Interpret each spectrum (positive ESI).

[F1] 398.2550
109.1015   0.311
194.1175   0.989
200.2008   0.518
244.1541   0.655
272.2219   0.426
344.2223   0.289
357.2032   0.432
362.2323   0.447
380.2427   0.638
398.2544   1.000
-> Best ion formula, uncertain: C21H36NO6+. This scan alone may not settle the call. RT 4.2 min.
Annotated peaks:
109.1015: C8H13+
194.1175: C11H16NO2+
200.2008: C12H26NO+
244.1541: C12H22NO4+
272.2219: C15H30NO3+
344.2223: C21H30NO3+
362.2323: C21H32NO4+
380.2427: C21H34NO5+
398.2544: precursor

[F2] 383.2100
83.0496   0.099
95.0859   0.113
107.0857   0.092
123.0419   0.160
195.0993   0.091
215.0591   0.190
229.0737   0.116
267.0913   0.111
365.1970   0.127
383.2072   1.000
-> Small ions: 107.0857 C8H11+, 95.0859 C7H11+, 83.0496 C5H7O+. No confident formula. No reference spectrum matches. RT 3.2 min.

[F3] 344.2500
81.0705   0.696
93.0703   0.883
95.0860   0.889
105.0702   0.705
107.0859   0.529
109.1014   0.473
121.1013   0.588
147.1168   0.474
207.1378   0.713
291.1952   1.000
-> Small ions: 109.1014 C8H13+, 107.0859 C8H11+, 105.0702 C8H9+, 95.0860 C7H11+, 93.0703 C7H9+, 81.0705 C6H9+. No confident formula. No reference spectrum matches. RT 4.2 min.

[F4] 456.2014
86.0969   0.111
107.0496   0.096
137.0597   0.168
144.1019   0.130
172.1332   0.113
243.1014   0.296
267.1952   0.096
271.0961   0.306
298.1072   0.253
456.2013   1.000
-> Best ion formula, uncertain: C25H30NO7+. RT 3.7 min.
Annotated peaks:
86.0969: C5H12N+
107.0496: C7H7O+
137.0597: C8H9O2+
144.1019: C7H14NO2+
172.1332: C9H18NO2+
243.1014: C15H15O3+
271.0961: C16H15O4+
298.1072: C17H16NO4+
456.2013: precursor

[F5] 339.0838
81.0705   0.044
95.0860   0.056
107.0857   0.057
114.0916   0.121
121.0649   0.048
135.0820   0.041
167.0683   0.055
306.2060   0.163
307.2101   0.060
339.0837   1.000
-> Best ion formula, uncertain: C17H16NaO6+. RT 3.4 min.

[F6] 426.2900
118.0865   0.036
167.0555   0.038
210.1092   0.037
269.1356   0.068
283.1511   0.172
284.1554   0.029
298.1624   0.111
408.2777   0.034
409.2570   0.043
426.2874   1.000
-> Small ions: 118.0865 C5H12NO2+. No confident formula. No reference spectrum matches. RT 3.4 min.

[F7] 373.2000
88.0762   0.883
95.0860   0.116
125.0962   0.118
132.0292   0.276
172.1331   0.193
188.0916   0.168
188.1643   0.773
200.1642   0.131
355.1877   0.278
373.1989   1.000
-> Small ions: 172.1331 C9H18NO2+, 125.0962 C8H13O+, 95.0860 C7H11+, 88.0762 C4H10NO+. No confident formula. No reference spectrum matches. RT 3.3 min.

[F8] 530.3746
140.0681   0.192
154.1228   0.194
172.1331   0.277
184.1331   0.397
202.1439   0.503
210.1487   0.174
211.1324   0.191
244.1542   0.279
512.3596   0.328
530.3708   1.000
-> Small ions: 172.1331 C9H18NO2+, 154.1228 C9H16NO+. No confident formula. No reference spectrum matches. RT 3.7 min.

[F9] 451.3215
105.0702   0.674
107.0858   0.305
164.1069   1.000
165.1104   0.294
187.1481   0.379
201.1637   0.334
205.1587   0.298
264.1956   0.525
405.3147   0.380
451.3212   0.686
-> The ion is C30H43O3+. Class: Prenol lipids. RT 4.0 min.
Annotated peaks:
105.0702: C8H9+
107.0858: C8H11+
187.1481: C14H19+
201.1637: C15H21+
205.1587: C14H21O+
405.3147: C29H41O+
451.3212: precursor

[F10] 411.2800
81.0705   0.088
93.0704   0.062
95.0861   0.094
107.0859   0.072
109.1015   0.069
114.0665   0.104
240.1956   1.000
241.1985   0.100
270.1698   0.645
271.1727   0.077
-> Small ions: 114.0665 C4H8N3O+, 109.1015 C8H13+, 107.0859 C8H11+, 95.0861 C7H11+, 93.0704 C7H9+, 81.0705 C6H9+. No confident formula. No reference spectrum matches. RT 4.1 min.

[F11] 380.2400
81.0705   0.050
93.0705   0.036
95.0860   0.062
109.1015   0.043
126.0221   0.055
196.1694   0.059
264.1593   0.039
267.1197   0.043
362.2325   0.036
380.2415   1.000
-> Small ions: 109.1015 C8H13+, 95.0860 C7H11+, 93.0705 C7H9+, 81.0705 C6H9+. No confident formula. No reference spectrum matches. RT 4.2 min.

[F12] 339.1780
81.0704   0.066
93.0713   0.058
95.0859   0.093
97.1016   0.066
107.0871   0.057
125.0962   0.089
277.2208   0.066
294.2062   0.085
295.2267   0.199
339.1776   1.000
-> Best ion formula, uncertain: C16H28NaO6+. This ion alone may not settle the call. RT 4.1 min.

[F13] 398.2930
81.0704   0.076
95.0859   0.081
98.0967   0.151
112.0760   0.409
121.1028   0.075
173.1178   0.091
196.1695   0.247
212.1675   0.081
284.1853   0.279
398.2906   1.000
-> Small ions: 173.1178 C9H17O3+, 112.0760 C6H10NO+, 98.0967 C6H12N+, 95.0859 C7H11+, 81.0704 C6H9+. No confident formula. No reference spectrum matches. RT 3.5 min.

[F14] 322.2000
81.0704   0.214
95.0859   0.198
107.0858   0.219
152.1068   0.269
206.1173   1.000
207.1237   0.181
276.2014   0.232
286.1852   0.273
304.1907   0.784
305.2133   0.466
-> Best ion formula, uncertain: C18H28NO4+. RT 3.9 min.
Annotated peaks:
81.0704: C6H9+
95.0859: C7H11+
107.0858: C8H11+
152.1068: C9H14NO+
206.1173: C12H16NO2+
304.1907: C18H26NO3+

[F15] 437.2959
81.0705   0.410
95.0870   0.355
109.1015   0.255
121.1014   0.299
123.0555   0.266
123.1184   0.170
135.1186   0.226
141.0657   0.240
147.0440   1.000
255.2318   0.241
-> Small ions: 141.0657 C6H9N2O2+, 123.0555 C6H7N2O+, 109.1015 C8H13+, 81.0705 C6H9+. No confident formula. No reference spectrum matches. RT 4.1 min.

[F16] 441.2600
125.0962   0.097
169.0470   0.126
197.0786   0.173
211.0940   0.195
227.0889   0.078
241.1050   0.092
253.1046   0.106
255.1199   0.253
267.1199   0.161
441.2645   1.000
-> Small ions: 125.0962 C8H13O+. No confident formula. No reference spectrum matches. RT 3.7 min.

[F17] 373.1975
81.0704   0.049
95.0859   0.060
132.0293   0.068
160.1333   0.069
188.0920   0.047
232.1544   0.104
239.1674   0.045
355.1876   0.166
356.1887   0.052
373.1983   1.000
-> Neutral losses: H2O to 355.1876. Candidate ion formulas, none certain: C17H29N2O7+ 0.65. The first would be C17H28N2O7 as [M+H]+. Under C17H29N2O7+: fragment formulas: 355.1876 C17H27N2O6+, 232.1544 C11H22NO4+, 188.0920 C8H14NO4+, 160.1333 C8H18NO2+, 132.0293 C4H6NO4+, 95.0859 C7H11+, 81.0704 C6H9+. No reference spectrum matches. RT 3.7 min.

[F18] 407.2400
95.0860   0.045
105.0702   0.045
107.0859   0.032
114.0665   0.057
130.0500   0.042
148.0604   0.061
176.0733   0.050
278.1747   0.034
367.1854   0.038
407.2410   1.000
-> Best ion formula, uncertain: C21H36NaO6+. RT 4.2 min.

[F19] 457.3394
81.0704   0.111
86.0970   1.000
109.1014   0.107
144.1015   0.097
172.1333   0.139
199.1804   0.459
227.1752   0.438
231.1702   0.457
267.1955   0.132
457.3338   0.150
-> Small ions: 172.1333 C9H18NO2+, 109.1014 C8H13+, 86.0970 C5H12N+, 81.0704 C6H9+. Possible markers: 86.0970 (leucine or isoleucine immonium). No confident formula. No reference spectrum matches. RT 3.7 min.

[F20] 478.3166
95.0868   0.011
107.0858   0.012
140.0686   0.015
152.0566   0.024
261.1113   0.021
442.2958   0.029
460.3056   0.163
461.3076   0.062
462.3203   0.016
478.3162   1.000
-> Neutral losses: 2 H2O to 442.2958. Small ions: 107.0858 C8H11+. No confident formula. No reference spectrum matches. RT 3.6 min.

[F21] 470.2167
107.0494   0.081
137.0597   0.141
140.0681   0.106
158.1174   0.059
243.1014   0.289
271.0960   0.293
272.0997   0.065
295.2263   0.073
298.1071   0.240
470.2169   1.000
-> Best ion formula, uncertain: C26H32NO7+. RT 3.9 min.
Annotated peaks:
107.0494: C7H7O+
137.0597: C8H9O2+
158.1174: C8H16NO2+
243.1014: C15H15O3+
271.0960: C16H15O4+
298.1071: C17H16NO4+
470.2169: precursor

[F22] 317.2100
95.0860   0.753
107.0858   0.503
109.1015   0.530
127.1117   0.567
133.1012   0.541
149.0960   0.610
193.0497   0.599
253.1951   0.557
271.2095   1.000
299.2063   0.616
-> Neutral losses: CH2O2 + H2O to 253.1951. Small ions: 149.0960 C10H13O+, 127.1117 C8H15O+, 109.1015 C8H13+, 107.0858 C8H11+, 95.0860 C7H11+. No confident formula. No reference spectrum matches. RT 3.5 min.

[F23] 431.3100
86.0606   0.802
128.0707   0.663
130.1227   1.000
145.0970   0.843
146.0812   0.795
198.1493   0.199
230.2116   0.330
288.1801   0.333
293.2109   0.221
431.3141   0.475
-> Small ions: 146.0812 C6H12NO3+, 145.0970 C6H13N2O2+, 130.1227 C7H16NO+, 128.0707 C6H10NO2+, 86.0606 C4H8NO+. Candidate ion formulas, none certain: C22H43N2O6+ 0.09. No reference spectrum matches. RT 3.2 min.

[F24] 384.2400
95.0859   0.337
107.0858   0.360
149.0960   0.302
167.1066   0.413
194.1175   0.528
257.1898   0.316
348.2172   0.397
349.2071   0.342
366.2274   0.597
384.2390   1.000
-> Small ions: 149.0960 C10H13O+, 107.0858 C8H11+, 95.0859 C7H11+. No confident formula. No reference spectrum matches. RT 3.9 min.

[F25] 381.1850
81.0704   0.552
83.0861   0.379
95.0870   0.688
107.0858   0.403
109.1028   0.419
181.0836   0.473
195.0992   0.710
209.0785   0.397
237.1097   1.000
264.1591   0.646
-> Small ions: 107.0858 C8H11+, 83.0861 C6H11+, 81.0704 C6H9+. No confident formula. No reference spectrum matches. RT 4.0 min.

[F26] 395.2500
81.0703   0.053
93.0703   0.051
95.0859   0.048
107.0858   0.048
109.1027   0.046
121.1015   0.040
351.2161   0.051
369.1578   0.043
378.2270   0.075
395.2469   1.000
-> Small ions: 107.0858 C8H11+, 95.0859 C7H11+, 93.0703 C7H9+, 81.0703 C6H9+. No confident formula. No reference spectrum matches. RT 3.6 min.

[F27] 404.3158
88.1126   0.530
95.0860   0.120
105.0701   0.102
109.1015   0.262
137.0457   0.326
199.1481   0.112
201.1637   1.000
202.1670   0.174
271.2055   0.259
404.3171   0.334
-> Best ion formula, uncertain: C25H42NO3+. RT 4.1 min.
Annotated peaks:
88.1126: C5H14N+
95.0860: C7H11+
105.0701: C8H9+
109.1015: C8H13+
199.1481: C15H19+
201.1637: C15H21+
271.2055: C19H27O+
404.3171: precursor

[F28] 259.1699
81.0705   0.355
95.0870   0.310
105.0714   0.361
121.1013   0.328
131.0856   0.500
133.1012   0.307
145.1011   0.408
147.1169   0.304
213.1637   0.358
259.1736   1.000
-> Small ions: 147.1169 C11H15+, 145.1011 C11H13+, 131.0856 C10H11+, 81.0705 C6H9+. No confident formula. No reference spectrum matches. RT 4.2 min.

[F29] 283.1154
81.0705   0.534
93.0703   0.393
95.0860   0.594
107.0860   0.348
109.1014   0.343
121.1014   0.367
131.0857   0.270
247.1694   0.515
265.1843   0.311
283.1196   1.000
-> Small ions: 131.0857 C10H11+, 109.1014 C8H13+, 107.0860 C8H11+, 95.0860 C7H11+, 93.0703 C7H9+, 81.0705 C6H9+. No confident formula. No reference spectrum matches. RT 3.3 min.

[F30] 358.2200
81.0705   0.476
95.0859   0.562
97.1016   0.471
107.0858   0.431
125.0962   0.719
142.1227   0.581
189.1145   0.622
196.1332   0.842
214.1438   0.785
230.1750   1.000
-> Small ions: 142.1227 C8H16NO+, 125.0962 C8H13O+, 107.0858 C8H11+, 97.1016 C7H13+, 95.0859 C7H11+, 81.0705 C6H9+. Candidate ion formulas, none certain: C16H33NNaO6+ 0.29. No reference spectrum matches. RT 3.7 min.

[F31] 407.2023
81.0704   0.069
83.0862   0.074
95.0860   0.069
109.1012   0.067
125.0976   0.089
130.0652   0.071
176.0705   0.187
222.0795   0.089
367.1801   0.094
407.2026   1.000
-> Small ions: 130.0652 C9H8N+, 109.1012 C8H13+, 95.0860 C7H11+, 83.0862 C6H11+, 81.0704 C6H9+. Possible markers: 130.0652 (indole methylene). No confident formula. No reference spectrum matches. RT 3.5 min.

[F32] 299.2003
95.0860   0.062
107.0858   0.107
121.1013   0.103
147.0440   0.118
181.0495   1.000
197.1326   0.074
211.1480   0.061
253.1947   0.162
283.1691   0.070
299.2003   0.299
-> Best ion formula, uncertain: C20H27O2+. RT 3.6 min.

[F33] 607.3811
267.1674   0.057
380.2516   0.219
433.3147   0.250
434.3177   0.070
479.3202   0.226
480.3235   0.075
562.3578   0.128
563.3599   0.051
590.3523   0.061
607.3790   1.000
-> C28H52N6NaO7+; most likely C28H52N6O7 as [M+Na]+. No structure assigned. Class: Carboxylic acids and derivatives. This ion alone may not settle the call. RT 3.4 min.
Annotated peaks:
562.3578: C27H49N5NaO6+
590.3523: C28H49N5NaO7+
607.3790: precursor

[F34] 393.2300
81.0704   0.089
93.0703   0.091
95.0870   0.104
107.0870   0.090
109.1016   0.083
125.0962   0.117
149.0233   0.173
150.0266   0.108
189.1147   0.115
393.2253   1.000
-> Small ions: 125.0962 C8H13O+, 109.1016 C8H13+, 93.0703 C7H9+, 81.0704 C6H9+. No confident formula. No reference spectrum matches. RT 3.9 min.

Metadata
Species named by the depositors: Homo sapiens
MS platform: Q Exactive
Preparation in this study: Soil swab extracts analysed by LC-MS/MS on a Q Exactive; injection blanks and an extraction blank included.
Sample: health: post rupture; setting: pine forest; material: soil beneath corpse left hip; treatment: corpse decomposition; time: 16 days since placement
Project: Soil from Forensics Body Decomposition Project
